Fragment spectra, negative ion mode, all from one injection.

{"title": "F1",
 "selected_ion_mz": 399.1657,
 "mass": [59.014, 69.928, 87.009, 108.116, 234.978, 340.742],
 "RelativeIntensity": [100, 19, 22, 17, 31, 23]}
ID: Best ion formula, uncertain: C19H27O9-. The spectrum may be mixed. Retention time: 1.2 min. Collision energy 30.

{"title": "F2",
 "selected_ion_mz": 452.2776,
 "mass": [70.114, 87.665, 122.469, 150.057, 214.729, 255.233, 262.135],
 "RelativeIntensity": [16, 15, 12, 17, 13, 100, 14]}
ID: Fragment formulas: 255.233 C16H31O2-, 150.057 C8H8NO2-. Probably LPE 16:0, C21H44NO7P, as [M-H]-. Retention time: 3.0 min. Collision energy 30.

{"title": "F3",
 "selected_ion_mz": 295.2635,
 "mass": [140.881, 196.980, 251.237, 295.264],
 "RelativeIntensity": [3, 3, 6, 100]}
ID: Best ion formula, uncertain: C19H35O2-. May be an in-source fragment. Retention time: 3.7 min. Collision energy 30.

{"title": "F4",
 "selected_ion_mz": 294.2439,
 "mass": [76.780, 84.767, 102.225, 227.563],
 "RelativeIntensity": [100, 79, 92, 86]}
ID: Best ion formula, uncertain: C18H32NO2-. This scan alone may not settle the call. Much of the strong signal is not assigned to this ion. Retention time: 2.5 min. Collision energy 30.

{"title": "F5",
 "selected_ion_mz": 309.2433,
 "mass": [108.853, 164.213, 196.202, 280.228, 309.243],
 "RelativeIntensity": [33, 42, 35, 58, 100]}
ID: Best ion formula, uncertain: C19H33O3-. Another ion of the same compound would help confirm this. The spectrum may be mixed. Retention time: 3.3 min. Collision energy 30.

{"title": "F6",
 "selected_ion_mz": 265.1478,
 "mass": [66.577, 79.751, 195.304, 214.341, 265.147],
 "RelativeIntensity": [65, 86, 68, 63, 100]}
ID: Ion formula C12H25O4S-; adduct and structure open. This scan alone may not settle the call. Much of the strong signal is not assigned to this ion. The spectrum may be mixed. Retention time: 1.5 min. Collision energy 30.

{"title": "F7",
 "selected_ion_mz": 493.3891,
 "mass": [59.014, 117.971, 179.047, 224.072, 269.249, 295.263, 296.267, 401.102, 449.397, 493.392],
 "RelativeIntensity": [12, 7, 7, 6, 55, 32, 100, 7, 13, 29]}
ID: Best ion formula, uncertain: C30H53O5-. Another ion of the same compound would help confirm this. Retention time: 3.6 min. Collision energy 30.

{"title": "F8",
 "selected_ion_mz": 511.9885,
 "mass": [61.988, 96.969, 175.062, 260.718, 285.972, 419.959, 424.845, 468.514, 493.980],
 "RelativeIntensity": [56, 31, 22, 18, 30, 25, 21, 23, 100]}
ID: Likely inorganic or metal-containing ion. Retention time: 1.3 min. Collision energy 30.

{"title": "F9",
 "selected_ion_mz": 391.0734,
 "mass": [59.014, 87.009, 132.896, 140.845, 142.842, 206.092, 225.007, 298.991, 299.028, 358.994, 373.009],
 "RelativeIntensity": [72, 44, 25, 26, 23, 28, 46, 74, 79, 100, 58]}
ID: Unassigned. The spectrum may be mixed. Retention time: 1.1 min. Collision energy 30.

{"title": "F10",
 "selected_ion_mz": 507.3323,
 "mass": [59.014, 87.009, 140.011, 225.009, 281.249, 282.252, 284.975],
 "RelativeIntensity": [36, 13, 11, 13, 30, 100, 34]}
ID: No confident match or formula. The spectrum may be mixed. Retention time: 3.5 min. Collision energy 30.

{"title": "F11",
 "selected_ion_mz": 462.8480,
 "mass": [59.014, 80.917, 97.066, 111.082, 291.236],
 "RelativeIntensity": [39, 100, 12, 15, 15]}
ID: No confident match or formula. The spectrum may be mixed. Retention time: 3.0 min. Collision energy 30.

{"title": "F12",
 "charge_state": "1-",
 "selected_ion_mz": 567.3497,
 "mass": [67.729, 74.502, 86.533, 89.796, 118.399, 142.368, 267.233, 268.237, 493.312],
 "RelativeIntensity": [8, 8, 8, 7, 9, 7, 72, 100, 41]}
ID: Ion formula C27H53NO9P-; adduct and structure open. What was isolated is the M+1 isotope of that ion. Retention time: 2.6 min. Collision energy 30.

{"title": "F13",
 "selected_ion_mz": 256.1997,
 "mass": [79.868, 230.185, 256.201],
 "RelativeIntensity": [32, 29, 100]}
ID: Best ion formula, uncertain: C15H27O3-. What was isolated is the M+1 isotope of that ion. The spectrum may be mixed. Retention time: 3.5 min. Collision energy 30.

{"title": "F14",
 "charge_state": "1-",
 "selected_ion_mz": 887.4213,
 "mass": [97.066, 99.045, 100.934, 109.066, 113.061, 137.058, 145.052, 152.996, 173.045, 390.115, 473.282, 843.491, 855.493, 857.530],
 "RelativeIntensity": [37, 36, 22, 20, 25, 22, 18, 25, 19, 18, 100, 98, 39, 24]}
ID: Unassigned. Retention time: 1.2 min. Collision energy 30.

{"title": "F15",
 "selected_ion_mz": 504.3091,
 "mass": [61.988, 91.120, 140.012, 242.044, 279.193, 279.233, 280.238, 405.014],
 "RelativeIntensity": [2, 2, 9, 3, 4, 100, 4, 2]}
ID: Fragment formulas: 279.233 C18H31O2-, 140.012 C2H7NO4P-. Best ion formula, uncertain: C25H47NO7P-. Retention time: 2.7 min. Collision energy 30.

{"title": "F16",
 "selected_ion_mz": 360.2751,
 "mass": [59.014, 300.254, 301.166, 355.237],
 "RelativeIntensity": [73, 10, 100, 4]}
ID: Best ion formula, uncertain: C19H38NO5-. Much of the strong signal is not assigned to this ion. Retention time: 2.8 min. Collision energy 30.

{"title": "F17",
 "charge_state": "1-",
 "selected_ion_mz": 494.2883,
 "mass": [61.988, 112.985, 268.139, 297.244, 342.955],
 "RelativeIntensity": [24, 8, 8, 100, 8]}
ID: Tentative formulas, best first: C23H45NO8P- 0.74. Retention time: 1.5 min. Collision energy 30.

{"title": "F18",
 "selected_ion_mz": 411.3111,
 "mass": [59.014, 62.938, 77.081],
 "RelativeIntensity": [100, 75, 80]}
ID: Best ion formula, uncertain: C24H43O5-. The spectrum may be mixed. Retention time: 2.7 min. Collision energy 30.

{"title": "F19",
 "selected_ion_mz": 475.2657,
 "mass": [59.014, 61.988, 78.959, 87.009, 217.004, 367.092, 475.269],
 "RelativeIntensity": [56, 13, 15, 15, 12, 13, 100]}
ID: No annotation. The spectrum may be mixed. Retention time: 1.5 min. Collision energy 30.

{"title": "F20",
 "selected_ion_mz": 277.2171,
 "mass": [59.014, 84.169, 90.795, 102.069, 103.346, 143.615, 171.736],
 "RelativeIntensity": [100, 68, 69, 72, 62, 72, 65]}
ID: Ion formula C18H29O2-; adduct and structure open. Another ion of the same compound would help confirm this. Much of the strong signal is not assigned to this ion. The spectrum may be mixed. Retention time: 1.9 min. Collision energy 30.

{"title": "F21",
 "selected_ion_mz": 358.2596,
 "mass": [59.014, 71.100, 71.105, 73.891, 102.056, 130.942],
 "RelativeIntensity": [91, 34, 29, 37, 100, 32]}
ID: Best ion formula, uncertain: C19H36NO5-. Another ion of the same compound would help confirm this. The spectrum may be mixed. Retention time: 1.9 min. Collision energy 30.

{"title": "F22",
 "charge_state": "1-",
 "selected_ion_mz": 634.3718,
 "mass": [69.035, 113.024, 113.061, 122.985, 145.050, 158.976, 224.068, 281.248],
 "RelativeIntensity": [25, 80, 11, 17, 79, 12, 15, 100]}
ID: Fragment formulas: 281.248 C18H33O2-, 145.050 C6H9O4-, 113.024 C5H5O3-, 69.035 C4H5O-. Best ion formula, uncertain: C31H57NO10P-. Retention time: 3.0 min. Collision energy 30.

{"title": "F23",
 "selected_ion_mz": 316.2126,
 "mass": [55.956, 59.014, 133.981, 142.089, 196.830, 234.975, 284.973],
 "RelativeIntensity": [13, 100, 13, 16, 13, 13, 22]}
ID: Best ion formula, uncertain: C16H30NO5-. The spectrum may be mixed. Retention time: 1.0 min. Collision energy 30.

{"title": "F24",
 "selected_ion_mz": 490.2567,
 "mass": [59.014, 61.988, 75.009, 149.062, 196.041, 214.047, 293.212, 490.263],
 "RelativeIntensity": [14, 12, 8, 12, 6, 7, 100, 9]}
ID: No confident match or formula. Retention time: 1.1 min. Collision energy 30.

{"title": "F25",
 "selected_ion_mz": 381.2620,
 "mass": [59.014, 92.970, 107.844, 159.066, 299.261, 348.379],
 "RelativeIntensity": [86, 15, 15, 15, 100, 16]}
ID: No annotation. The spectrum may be mixed. Retention time: 2.8 min. Collision energy 30.

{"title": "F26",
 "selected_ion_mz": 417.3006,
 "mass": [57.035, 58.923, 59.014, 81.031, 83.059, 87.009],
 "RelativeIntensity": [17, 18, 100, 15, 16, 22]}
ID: Assigned ions: 87.009 C3H3O3-, 59.014 C2H3O2-, 57.035 C3H5O-. Tentatively Maxacalcitol, C=C1C(=CC=C2CCCC3(C)C2CCC3C(C)OCCC(C)(C)O)CC(O)CC1O (C26H42O4, [M-H]-). The spectrum may be mixed. Retention time: 3.1 min. Collision energy 30.
Structure candidates for C26H42O4 [M-H]-, most likely first: 0.56 Maxacalcitol, C=C1C(=CC=C2CCCC3(C)C2CCC3C(C)OCCC(C)(C)O)CC(O)CC1O; 0.44 not listed

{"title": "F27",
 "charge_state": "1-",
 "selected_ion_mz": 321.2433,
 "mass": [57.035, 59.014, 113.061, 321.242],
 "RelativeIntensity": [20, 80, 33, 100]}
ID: Fragments: 113.061 C6H9O2-, 59.014 C2H3O2-, 57.035 C3H5O-. C20H33O3-; most likely C20H34O3 as [M-H]-. No structure assigned. The spectrum may be mixed. Retention time: 3.0 min. Collision energy 30.

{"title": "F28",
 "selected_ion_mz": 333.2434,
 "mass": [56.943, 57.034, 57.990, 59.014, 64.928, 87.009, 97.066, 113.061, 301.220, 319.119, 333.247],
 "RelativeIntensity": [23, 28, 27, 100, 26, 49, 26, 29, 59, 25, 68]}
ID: No annotation. The spectrum may be mixed. Retention time: 3.2 min. Collision energy 30.

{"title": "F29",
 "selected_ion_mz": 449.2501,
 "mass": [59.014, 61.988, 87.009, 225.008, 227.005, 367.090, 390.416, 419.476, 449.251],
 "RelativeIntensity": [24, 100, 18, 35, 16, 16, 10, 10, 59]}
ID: Unknown. The spectrum may be mixed. Retention time: 1.3 min. Collision energy 30.

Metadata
Species: Caenorhabditis elegans
Instrument: Thermo Orbitrap ID-X Tribrid
Run details: method: negative mode lipidomics, C18; material: whole worms (day 1 adults); genotype: wild type; medium: NGM plates with OP50, 51 mM NaCl; time: day 1 adult; chromatography: Reversed phase; Thermo Accucore Vanquish C18+ UHPLC (100 x 2.1mm, 1.5um)
Dataset: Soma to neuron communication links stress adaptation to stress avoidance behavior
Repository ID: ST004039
